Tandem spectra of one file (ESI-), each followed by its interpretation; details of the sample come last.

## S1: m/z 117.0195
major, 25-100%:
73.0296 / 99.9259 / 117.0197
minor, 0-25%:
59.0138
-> Ion formula C4H5O4-; adduct and structure open. The spectrum may be mixed. RT 52 s. Energy setting: 40.

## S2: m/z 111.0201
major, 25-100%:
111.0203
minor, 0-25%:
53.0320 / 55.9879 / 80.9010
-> Ion formula C4H3N2O2-; adduct and structure open. The spectrum may be mixed. RT 54 s. Energy setting: 40.

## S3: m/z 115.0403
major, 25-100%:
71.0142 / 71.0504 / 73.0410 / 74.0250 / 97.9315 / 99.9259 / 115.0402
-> Ion C5H7O3-, likely [M-H]- of C5H8O3; structure open. The spectrum may be mixed. RT 56 s. Energy setting: 40.

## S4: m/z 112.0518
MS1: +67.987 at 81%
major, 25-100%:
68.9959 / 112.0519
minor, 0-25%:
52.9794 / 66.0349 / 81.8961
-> Ion C4H6N3O-, likely [M-H]- of C4H7N3O; structure open. RT 59 s. Energy setting: 40.

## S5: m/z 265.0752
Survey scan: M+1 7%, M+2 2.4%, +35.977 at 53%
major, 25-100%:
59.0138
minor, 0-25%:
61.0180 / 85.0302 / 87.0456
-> Candidate ion formulas, none certain: C10H17O6S- 0.82. Top candidate: [M-H]- of C10H18O6S. Under C10H17O6S-: peaks explained: 87.0456 C4H7O2-, 59.0138 C2H3O2-. RT 71 s. Energy setting: 40.

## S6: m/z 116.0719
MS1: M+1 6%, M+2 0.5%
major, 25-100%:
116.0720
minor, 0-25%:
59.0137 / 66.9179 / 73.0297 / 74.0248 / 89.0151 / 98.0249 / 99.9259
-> Ion formula C5H10NO2-; adduct and structure open. RT 73 s. Energy setting: 40.

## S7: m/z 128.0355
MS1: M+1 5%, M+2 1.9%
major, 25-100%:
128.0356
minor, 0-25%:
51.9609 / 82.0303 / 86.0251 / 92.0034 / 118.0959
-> Ion formula C5H6NO3-; adduct and structure open. RT 75 s. Energy setting: 40.

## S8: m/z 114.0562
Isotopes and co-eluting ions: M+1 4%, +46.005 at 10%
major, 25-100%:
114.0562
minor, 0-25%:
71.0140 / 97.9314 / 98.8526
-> Tentative composition C5H8NO2-. RT 76 s. Energy setting: 40.

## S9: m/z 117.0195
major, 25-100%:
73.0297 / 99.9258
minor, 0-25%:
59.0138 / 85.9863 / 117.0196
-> Ion formula C4H5O4-; adduct and structure open. The spectrum may be mixed. RT 76 s. Energy setting: 40.

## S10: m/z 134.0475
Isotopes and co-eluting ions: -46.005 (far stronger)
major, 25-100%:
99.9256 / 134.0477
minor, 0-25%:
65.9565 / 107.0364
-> Ion formula C5H4N5-; adduct and structure open. RT 80 s. Energy setting: 40.

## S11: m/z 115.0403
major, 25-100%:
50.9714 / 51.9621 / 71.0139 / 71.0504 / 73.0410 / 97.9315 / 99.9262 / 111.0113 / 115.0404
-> Ion C5H7O3-, likely [M-H]- of C5H8O3; structure open. The spectrum may be mixed. RT 80 s. Energy setting: 40.

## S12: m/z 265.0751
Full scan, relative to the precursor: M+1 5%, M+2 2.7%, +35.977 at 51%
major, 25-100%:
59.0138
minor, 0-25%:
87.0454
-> Candidate ion formulas, none certain: C10H17O6S- 0.84. Top candidate: [M-H]- of C10H18O6S. Under C10H17O6S-: peaks explained: 87.0454 C4H7O2-, 59.0138 C2H3O2-. RT 83 s. Energy setting: 40.

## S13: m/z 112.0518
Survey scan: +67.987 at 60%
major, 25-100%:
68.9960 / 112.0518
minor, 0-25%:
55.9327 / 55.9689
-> Ion formula C4H6N3O-; adduct and structure open. RT 83 s. Energy setting: 40.

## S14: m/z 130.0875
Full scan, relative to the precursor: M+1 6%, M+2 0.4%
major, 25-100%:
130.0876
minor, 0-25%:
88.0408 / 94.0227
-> Ion C6H12NO2-, likely [M-H]- of C6H13NO2; structure open. A better scan would help confirm this. RT 85 s. Energy setting: 40.
Fragment ions: 88.0408 C3H6NO2- (C3H6 lost); 130.0876 C6H12NO2- precursor

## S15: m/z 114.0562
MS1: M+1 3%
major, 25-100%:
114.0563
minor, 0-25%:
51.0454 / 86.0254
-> Tentative composition C5H8NO2-. A better scan would help confirm this. RT 88 s. Energy setting: 40.
Fragment ions: 86.0254 C3H4NO2- (C2H4 lost); 114.0563 C5H8NO2- precursor
Ranked candidates for C5H9NO2 [M-H]-: 2-aminocyclobutane-1-carboxylic acid, NC1CCC1C(=O)O: 5%; 4-methylazetidine-2-carboxylic acid, CC1CC(C(=O)O)N1: 3%; N-Allylglycine, C=CCNCC(=O)O: 3%; none of these: 89%

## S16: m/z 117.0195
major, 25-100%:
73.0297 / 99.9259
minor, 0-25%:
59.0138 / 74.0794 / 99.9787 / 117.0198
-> Ion formula C4H5O4-; adduct and structure open. The spectrum may be mixed. RT 88 s. Energy setting: 40.

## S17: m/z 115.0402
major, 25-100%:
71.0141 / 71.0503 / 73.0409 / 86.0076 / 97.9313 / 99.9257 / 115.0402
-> Ion C5H7O3-, likely [M-H]- of C5H8O3; structure open. The spectrum may be mixed. RT 92 s. Energy setting: 40.

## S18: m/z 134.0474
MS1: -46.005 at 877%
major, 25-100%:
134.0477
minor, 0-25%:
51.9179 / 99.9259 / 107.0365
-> Ion formula C5H4N5-; adduct and structure open. RT 92 s. Energy setting: 40.

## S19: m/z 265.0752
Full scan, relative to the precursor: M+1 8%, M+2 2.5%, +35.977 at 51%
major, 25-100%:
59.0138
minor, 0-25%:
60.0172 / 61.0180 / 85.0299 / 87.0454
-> Candidate ion formulas, none certain: C10H17O6S- 0.82; C12H14N2O3P- 0.10. Top candidate: [M-H]- of C10H18O6S. Under C10H17O6S-: assigned ions: 87.0454 C4H7O2-, 59.0138 C2H3O2-. RT 95 s. Energy setting: 40.

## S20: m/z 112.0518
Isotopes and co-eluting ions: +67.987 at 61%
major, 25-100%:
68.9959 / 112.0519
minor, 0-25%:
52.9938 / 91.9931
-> Ion formula C4H6N3O-; adduct and structure open. RT 95 s. Energy setting: 40.

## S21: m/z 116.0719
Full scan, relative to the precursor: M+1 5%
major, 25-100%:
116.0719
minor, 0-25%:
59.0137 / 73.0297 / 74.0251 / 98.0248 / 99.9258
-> Ion formula C5H10NO2-; adduct and structure open. RT 97 s. Energy setting: 40.

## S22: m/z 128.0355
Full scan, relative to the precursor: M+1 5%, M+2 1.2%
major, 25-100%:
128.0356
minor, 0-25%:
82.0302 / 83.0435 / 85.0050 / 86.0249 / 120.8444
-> Ion formula C5H6NO3-; adduct and structure open. RT 99 s. Energy setting: 40.

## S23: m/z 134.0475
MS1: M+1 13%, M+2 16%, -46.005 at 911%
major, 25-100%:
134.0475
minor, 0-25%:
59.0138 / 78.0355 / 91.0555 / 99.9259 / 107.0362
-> Ion formula C5H4N5-; adduct and structure open. RT 104 s. Energy setting: 40.

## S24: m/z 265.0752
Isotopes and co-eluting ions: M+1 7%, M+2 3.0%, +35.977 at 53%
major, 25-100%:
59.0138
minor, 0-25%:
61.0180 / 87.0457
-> Candidate ion formulas, none certain: C10H17O6S- 0.84. Top candidate: [M-H]- of C10H18O6S. Under C10H17O6S-: fragment formulas: 87.0457 C4H7O2-, 59.0138 C2H3O2-. RT 107 s. Energy setting: 40.

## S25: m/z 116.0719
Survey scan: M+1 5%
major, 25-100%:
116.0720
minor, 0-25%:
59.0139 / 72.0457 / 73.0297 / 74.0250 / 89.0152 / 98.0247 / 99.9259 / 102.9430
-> Ion formula C5H10NO2-; adduct and structure open. RT 109 s. Energy setting: 40.

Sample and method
Species: Mus musculus
Instrument: Thermo Q Exactive Plus Orbitrap
Preparation in this study: BMDMs extracted with cold 80:20 methanol/water; HILIC XBridge Amide column, pH 9 ammonium acetate/hydroxide and acetonitrile gradient; Q Exactive, positive/negative polarity switching, data-dependent MS2.
Sample metadata: treatment: untreated; genotype: wild type; material: bone marrow-derived macrophages; chromatography: HILIC; XBridge Amide (100 x 4.6mm, 3.5um)
Title: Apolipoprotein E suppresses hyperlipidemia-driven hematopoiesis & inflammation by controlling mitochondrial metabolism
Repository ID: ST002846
